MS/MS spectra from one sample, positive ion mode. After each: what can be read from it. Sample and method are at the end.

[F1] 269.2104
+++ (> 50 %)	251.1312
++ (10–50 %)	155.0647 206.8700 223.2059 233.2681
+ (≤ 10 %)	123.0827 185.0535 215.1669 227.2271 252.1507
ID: Tentative composition C16H29O3+. This spectrum alone may not be enough to confirm it. Some main peaks are unassigned, so the spectrum may be mixed. RT 45 s.

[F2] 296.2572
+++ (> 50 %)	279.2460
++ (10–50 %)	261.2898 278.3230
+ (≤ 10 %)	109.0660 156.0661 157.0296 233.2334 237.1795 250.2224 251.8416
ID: Tentative composition C18H34NO2+. Some main peaks are unassigned, so the spectrum may be mixed. RT 140 s.

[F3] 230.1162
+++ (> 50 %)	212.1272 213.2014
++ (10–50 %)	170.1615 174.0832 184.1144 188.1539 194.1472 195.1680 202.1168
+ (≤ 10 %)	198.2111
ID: Tentative composition C14H16NO2+. Some main peaks are unassigned, so the spectrum may be mixed. RT 374 s.

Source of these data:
Sample origin: Homo sapiens
Instrument: LTQ Orbitrap Velos
Treatment: icMERS-CoV infection
Material: Calu-3 2B4 cells
Time: 12 hours
Method: lipidomics, positive mode
Study: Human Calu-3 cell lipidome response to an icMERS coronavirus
